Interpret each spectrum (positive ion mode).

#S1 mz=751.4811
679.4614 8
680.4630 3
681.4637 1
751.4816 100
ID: Tentative composition C36H72NaO14+. Another ion of the same compound would help confirm this. Confidence 0.62. Eluted at 379 s.

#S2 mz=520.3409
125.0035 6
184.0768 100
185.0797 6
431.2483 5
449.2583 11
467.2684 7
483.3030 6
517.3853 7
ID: Ion C26H51NO7P+, likely [M+H]+ of C26H50NO7P; structure open. Class: Glycerophospholipids. Confidence 0.93. Eluted at 379 s.
Peak formulas, by exact mass: 184.0768 = C12H10NO+

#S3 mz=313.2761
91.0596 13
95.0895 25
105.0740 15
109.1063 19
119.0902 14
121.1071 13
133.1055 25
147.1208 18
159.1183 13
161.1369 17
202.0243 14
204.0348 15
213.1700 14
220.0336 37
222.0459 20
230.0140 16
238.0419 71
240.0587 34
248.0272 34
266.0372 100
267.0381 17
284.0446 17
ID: Tentative composition C19H37O3+. The call may need more than this one scan. Some main peaks are unassigned, so the spectrum may be mixed. Eluted at 381 s.

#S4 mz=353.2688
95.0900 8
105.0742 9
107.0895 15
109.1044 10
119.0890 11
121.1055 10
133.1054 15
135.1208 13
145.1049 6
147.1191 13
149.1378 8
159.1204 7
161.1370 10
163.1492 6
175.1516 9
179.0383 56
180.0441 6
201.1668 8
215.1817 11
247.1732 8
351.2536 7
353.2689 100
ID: Tentative composition C21H37O4+. A better scan would help confirm this. Some main peaks are unassigned, so the spectrum may be mixed. Eluted at 382 s.

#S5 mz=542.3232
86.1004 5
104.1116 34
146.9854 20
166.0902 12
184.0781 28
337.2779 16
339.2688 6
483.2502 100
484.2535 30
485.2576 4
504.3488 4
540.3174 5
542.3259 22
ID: Ion C26H50NNaO7P+, likely [M+Na]+ of C26H50NO7P; structure open. Class: Glycerophospholipids. Confidence 0.96. Eluted at 387 s.
Peak formulas, by exact mass: 542.3259 = C26H50NNaO7P+ (precursor) | 483.2502 = C23H41NaO7P+ loss of C3H9N | 184.0781 = C12H10NO+ | 146.9854 = C4H4O4P+

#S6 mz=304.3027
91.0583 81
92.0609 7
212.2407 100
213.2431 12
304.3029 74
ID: Ion formula C21H38N+; adduct and structure open. A better scan would help confirm this. Some main peaks are unassigned, so the spectrum may be mixed. Eluted at 389 s.

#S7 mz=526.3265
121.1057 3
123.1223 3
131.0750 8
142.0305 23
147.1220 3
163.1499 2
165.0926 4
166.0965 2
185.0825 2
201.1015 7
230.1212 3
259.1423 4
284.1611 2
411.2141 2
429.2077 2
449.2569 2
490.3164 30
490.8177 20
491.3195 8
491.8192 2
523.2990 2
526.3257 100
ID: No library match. No formula scored well. Eluted at 393 s.

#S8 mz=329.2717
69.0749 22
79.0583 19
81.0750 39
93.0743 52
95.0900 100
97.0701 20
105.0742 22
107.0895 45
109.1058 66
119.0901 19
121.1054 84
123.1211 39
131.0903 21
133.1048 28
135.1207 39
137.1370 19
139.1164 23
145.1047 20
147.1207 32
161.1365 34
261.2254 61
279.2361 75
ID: Ion C19H37O4+, likely [M+H]+ of C19H36O4; structure open. Some main peaks are unassigned, so the spectrum may be mixed. Eluted at 394 s.

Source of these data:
Species: Mus musculus
Instrument: impact
Sample: method: LC-MS C18 positive ESI, maXis Impact; infection phase: post; health: Chagas disease (infected); latitude and longitude as deposited: 32.84 N, 117.26 W; treatment: Trypanosoma cruzi infection (CL+Luc); extract: 50% methanol; material: feces; time: day 35 post-infection
